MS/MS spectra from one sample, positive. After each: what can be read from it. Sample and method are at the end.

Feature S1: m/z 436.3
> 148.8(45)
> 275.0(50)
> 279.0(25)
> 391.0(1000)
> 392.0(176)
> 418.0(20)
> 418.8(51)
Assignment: Tentative composition C26H46NO4+. The call may need more than this one scan. tR 18.2 min. CE 35.

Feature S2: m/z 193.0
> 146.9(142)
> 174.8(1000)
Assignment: Tentative composition C6H9O7+. The call may need more than this one scan. tR 17.9 min. CE 35.

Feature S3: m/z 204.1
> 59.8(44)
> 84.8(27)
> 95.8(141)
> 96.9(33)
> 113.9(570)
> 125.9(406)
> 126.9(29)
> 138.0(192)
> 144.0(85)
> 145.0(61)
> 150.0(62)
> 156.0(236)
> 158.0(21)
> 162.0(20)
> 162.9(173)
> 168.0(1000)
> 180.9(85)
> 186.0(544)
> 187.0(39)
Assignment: Tentative composition C8H14NO5+. The call may need more than this one scan. tR 18.1 min. CE 35.

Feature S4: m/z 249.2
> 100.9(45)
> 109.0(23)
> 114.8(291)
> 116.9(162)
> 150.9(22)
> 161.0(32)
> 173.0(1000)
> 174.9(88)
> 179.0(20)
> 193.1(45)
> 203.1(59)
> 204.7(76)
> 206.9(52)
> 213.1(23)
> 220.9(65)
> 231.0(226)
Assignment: Tentative composition C13H29O4+. The call may need more than this one scan. tR 19.4 min. CE 35.

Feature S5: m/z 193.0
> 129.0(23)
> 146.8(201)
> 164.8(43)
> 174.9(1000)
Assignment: Tentative composition C6H9O7+. The call may need more than this one scan. tR 19.4 min. CE 35.

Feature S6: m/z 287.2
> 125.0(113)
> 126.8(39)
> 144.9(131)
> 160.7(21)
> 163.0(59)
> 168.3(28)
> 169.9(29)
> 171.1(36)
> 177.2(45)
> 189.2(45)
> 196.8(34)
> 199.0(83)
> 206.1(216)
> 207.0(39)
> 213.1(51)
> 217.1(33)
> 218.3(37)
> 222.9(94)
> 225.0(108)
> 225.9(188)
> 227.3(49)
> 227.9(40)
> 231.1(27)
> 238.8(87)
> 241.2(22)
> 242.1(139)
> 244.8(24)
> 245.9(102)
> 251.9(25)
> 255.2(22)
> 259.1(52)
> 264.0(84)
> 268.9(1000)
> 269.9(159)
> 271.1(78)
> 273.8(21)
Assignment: Tentative composition C16H31O4+. The call may need more than this one scan. tR 19.2 min. CE 35.

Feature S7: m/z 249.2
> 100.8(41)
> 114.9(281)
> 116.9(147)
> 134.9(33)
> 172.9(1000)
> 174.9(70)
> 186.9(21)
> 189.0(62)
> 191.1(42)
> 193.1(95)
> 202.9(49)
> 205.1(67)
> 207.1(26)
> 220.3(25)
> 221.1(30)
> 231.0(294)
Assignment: Tentative composition C13H29O4+. The call may need more than this one scan. tR 19.2 min. CE 35.

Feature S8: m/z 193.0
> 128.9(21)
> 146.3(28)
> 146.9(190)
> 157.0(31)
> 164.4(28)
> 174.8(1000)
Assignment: Tentative composition C6H9O7+. The call may need more than this one scan. tR 19.4 min. CE 35.

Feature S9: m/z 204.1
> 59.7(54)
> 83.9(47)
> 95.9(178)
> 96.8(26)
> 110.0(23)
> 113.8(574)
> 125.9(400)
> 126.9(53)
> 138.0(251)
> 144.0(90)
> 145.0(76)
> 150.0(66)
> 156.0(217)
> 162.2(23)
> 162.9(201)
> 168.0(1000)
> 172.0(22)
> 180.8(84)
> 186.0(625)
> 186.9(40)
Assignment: Tentative composition C8H14NO5+. The call may need more than this one scan. tR 18.5 min. CE 35.

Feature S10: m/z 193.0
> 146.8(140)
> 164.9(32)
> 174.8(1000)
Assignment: Tentative composition C6H9O7+. The call may need more than this one scan. tR 18.9 min. CE 35.

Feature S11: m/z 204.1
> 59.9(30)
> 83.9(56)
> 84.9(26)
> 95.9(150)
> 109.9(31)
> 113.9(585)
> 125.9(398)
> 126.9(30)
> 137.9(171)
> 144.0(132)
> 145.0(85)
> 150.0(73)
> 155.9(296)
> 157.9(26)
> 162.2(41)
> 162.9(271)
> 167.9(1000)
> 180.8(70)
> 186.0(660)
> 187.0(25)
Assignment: Tentative composition C8H14NO5+. The call may need more than this one scan. tR 19.1 min. CE 35.

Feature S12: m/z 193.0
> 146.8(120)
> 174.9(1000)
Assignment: Tentative composition C6H9O7+. The call may need more than this one scan. tR 18.4 min. CE 35.

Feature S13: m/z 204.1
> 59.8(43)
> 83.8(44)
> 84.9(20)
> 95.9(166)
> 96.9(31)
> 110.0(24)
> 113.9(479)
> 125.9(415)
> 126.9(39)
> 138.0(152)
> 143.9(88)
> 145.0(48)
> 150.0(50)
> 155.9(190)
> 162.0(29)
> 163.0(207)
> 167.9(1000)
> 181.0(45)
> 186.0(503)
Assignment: Tentative composition C8H14NO5+. The call may need more than this one scan. tR 19.0 min. CE 35.

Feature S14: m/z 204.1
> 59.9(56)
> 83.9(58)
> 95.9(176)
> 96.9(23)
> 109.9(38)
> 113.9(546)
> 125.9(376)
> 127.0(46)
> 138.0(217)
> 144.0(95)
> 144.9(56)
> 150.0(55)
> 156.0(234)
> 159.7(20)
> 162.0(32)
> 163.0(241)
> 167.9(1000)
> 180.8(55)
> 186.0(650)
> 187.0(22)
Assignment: Tentative composition C8H14NO5+. The call may need more than this one scan. tR 18.5 min. CE 35.

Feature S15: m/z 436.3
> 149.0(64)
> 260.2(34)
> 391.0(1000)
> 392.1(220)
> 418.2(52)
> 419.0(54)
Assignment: Tentative composition C26H46NO4+. The call may need more than this one scan. tR 18.5 min. CE 35.

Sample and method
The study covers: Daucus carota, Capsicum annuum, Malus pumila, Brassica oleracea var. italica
Acquired on: LTQ-FT (Thermo Fisher Scientific)
Sample: organism: Cucurbita maxima; isolate: KDRI2022_SE62_KP014; tissue: fruit
Project: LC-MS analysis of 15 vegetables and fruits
